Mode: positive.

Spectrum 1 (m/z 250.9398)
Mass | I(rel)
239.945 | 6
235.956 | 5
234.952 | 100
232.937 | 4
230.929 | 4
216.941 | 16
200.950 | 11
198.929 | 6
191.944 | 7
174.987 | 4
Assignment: Likely inorganic or metal-containing ion. Retention 124 s.

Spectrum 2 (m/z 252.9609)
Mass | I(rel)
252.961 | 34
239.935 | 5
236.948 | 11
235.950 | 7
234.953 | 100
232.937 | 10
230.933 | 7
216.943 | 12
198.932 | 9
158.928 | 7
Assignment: Likely inorganic or metal-containing ion. Retention 128 s.

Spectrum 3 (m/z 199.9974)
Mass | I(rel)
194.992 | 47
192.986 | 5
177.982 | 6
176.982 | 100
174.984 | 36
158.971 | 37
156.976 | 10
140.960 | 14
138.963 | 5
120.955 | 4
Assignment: Likely inorganic or metal-containing ion. Retention 129 s.

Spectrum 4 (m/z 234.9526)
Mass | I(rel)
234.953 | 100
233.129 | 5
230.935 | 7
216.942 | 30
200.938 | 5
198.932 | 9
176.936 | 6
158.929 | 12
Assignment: Likely inorganic or metal-containing ion. Retention 129 s.

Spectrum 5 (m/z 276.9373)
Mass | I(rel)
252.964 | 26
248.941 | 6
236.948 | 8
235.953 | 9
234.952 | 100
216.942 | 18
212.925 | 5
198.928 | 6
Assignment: Likely inorganic or metal-containing ion. Retention 141 s.

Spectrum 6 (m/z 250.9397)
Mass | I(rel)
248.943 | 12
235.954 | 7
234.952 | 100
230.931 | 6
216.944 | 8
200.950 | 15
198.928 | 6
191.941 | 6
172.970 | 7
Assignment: Likely inorganic or metal-containing ion. Retention 146 s.

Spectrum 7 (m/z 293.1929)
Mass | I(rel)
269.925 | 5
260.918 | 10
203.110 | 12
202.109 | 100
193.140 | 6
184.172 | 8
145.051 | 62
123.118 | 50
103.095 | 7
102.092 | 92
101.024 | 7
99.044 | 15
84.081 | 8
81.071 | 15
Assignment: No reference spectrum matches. No formula scored well. Low-mass fragments fit 123.118 C9H15+, 84.081 C5H10N+, 81.071 C6H9+. Retention 156 s.

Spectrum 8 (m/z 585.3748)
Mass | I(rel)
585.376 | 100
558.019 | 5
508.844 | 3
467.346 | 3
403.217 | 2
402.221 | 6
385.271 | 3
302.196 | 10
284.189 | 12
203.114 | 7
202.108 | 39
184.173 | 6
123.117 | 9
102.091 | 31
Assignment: Likely formula C30H52N2O9 ([M+H]+, ion C30H53N2O9+). Retention 160 s.
Fragment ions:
  585.376: precursor
  385.271: C20H37N2O5+
  284.189: C18H24N2O+•
  202.108: C9H16NO4+
  123.117: C9H15+
  102.091: C5H12NO+

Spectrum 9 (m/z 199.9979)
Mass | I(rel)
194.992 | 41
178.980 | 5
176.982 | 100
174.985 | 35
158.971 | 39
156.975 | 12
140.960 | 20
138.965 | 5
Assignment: Likely inorganic or metal-containing ion. Retention 162 s.

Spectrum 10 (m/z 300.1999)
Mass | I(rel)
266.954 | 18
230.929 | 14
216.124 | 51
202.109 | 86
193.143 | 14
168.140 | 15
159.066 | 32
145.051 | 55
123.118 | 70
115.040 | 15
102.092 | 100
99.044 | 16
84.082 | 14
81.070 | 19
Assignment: Probably not a sample metabolite as such: magnesium adduct ion, MgC12H31NO4Na+. Retention 176 s.

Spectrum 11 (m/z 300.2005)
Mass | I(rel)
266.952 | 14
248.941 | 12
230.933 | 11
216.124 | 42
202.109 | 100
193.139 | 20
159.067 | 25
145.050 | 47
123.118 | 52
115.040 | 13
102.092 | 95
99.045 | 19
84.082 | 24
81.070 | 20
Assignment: Probably not a sample metabolite as such: magnesium adduct ion, MgC12H31NO4Na+. Retention 179 s.

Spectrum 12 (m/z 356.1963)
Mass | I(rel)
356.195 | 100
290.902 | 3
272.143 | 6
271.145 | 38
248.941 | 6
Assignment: Likely formula C18H27N3O3 ([M+Na]+, ion C18H27N3NaO3+). This ion alone may not settle the call. Retention 180 s.
Fragment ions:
  356.195: precursor
  271.145: C16H19N2O2+ (loss of C2H8NNaO)

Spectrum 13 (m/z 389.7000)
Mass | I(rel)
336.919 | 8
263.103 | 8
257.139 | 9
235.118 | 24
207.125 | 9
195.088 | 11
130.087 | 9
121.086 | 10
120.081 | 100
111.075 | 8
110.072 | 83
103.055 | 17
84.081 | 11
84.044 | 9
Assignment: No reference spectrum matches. No formula scored well. Low-mass fragments fit 120.081 C8H10N+, 103.055 C8H7+, 84.081 C5H10N+, 84.044 C4H6NO+. Commonly read as 120.081 (phenylalanine immonium), though other structures fit. Retention 184 s.

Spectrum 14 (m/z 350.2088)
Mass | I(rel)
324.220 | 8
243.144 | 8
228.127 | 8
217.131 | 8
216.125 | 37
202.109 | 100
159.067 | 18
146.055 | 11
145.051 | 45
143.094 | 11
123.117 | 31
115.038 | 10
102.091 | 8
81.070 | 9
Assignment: Likely formula C18H27N3O4 ([M+H]+, ion C18H28N3O4+). A better scan would help confirm this. Retention 189 s.
Candidates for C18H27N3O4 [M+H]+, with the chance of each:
  Leu-Ala-Phe, CC(C)CC(N)C(=O)NC(C)C(=O)NC(Cc1ccccc1)C(=O)O 6%
  Phe-Ala-Ile, CCC(C)C(NC(=O)C(C)NC(=O)C(N)Cc1ccccc1)C(=O)O 6%
  Phe-Ile-Ala, CCC(C)C(NC(=O)C(N)Cc1ccccc1)C(=O)NC(C)C(=O)O 4%
  Ala-Phe-Leu, CC(C)CC(NC(=O)C(Cc1ccccc1)NC(=O)C(C)N)C(=O)O 4%
  Phe-Leu-Ala, CC(C)CC(NC(=O)C(N)Cc1ccccc1)C(=O)NC(C)C(=O)O 4%
  something else 76%
Fragment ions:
  216.125: C10H18NO4+
  202.109: C9H16NO4+
  159.067: C7H11O4+
  145.051: C6H9O4+
  123.117: C9H15+
  102.091: C5H12NO+
  81.070: C6H9+

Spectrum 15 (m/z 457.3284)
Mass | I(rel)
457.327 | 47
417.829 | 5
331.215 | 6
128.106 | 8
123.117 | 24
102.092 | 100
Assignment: Ion formula probably C24H45N2O6+. Retention 190 s.
Candidates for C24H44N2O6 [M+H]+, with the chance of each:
  bis[1-(2-hydroxyethyl)-2,2,6,6-tetramethylpiperidin-4-yl], CC1(C)CC(OC(=O)C(=O)OC2CC(C)(C)N(CCO)C(C)(C)C2)CC(C)(C)N1CCO 35%
  CCON1C(C)(C)CC(OC(=O)CCC(=O)OC2CC(C)(C)N(O)C(C)(C)C2)CC1(C)C 8%
  CC1(C)CC(C(=O)OOC(=O)C2CC(C)(C)N(CCO)C(C)(C)C2)CC(C)(C)N1CCO 5%
  something else 52%
Fragment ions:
  457.327: precursor
  331.215: C17H31O6+
  123.117: C9H15+
  102.092: C5H12NO+

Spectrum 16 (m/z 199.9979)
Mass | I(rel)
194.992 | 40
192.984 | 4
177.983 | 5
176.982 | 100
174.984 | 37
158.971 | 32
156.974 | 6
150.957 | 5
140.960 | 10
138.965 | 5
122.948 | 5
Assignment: Likely inorganic or metal-containing ion. Retention 194 s.

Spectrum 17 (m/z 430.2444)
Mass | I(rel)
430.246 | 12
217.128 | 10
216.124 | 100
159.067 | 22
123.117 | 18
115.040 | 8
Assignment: Likely COC(=O)CCC(=O)OCCN1C(C)(C)CC(OC(=O)CCC(=O)OC)CC1(C)C (C21H35NO8, [M+H]+). Likely class: Carboxylic acids and derivatives. Retention 203 s.
Candidates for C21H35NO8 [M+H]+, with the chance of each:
  COC(=O)CCC(=O)OCCN1C(C)(C)CC(OC(=O)CCC(=O)OC)CC1(C)C 78%
  something else 22%
Fragment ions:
  430.246: precursor
  216.124: C10H18NO4+
  159.067: C7H11O4+
  123.117: C9H15+
  115.040: C5H7O3+

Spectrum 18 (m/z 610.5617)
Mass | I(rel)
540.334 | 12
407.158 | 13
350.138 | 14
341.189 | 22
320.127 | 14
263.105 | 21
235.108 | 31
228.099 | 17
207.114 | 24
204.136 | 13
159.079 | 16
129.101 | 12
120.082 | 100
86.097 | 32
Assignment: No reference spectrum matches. No formula scored well. Low-mass fragments fit 120.082 C8H10N+, 86.097 C5H12N+. Commonly read as 120.082 (phenylalanine immonium), 86.097 (leucine or isoleucine immonium), though other structures fit. Retention 206 s.

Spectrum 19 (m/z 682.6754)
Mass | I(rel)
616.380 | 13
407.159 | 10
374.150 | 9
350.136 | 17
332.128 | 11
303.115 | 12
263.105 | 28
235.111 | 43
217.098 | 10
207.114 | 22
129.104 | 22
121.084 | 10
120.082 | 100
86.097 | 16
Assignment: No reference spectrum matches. No formula scored well. Low-mass fragments fit 129.104 C6H13N2O+, 120.082 C8H10N+, 86.097 C5H12N+. Commonly read as 120.082 (phenylalanine immonium), 86.097 (leucine or isoleucine immonium), though other structures fit. Retention 220 s.

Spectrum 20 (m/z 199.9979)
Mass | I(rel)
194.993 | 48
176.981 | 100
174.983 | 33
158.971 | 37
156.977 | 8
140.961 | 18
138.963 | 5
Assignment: Likely inorganic or metal-containing ion. Retention 225 s.

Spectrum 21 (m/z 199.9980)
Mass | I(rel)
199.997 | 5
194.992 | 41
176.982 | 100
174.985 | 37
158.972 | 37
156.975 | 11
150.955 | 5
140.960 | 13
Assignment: Likely inorganic or metal-containing ion. Retention 232 s.

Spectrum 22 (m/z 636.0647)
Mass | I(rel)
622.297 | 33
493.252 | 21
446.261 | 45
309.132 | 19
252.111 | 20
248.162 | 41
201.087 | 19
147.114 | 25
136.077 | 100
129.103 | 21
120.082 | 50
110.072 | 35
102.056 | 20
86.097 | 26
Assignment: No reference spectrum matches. No formula scored well. Low-mass fragments fit 120.082 C8H10N+, 102.056 C4H8NO2+, 86.097 C5H12N+. Commonly read as 120.082 (phenylalanine immonium), 86.097 (leucine or isoleucine immonium), though other structures fit. Retention 242 s.

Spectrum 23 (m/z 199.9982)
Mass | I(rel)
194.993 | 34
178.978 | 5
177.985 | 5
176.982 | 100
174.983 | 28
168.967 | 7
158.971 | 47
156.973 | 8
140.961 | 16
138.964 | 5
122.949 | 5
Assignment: Likely inorganic or metal-containing ion. Retention 255 s.

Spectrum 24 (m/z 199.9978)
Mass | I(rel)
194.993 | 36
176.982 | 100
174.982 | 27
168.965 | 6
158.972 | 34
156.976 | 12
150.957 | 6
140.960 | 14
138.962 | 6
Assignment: Likely inorganic or metal-containing ion. Retention 286 s.

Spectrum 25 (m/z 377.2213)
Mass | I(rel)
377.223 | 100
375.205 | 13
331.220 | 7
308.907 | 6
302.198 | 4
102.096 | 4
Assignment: Ion formula probably C24H29N2O2+. A better scan would help confirm this. Retention 300 s.

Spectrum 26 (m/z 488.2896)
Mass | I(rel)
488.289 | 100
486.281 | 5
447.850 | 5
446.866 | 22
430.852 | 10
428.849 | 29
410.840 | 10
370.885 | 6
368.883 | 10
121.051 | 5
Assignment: Ion formula probably C28H39N3NaO3+. A better scan would help confirm this. Retention 301 s.

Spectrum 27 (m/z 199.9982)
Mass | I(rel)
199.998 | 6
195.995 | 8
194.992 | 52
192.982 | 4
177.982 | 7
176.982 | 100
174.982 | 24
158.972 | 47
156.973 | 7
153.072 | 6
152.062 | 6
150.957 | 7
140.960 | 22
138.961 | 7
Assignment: Likely inorganic or metal-containing ion. Retention 319 s.

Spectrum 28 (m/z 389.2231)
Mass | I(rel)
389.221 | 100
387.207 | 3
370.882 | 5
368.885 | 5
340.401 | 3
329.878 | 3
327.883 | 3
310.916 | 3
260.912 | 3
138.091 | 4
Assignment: Ion formula probably C21H25N8+. A better scan would help confirm this. Retention 322 s.

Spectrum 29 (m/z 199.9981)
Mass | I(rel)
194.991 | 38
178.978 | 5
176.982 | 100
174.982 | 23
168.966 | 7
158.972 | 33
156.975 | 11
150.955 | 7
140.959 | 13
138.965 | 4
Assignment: Likely inorganic or metal-containing ion. Retention 324 s.

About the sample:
Organism or sample type: Mus musculus
Mass spectrometer: impact
Preparation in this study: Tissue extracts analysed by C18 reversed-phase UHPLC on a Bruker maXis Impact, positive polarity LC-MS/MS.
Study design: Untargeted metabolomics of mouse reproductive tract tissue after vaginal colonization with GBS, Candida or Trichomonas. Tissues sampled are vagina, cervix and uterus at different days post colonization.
Sample: method: C18 RP-UHPLC positive maXis Impact; treatment: GBS colonization; material: cervix
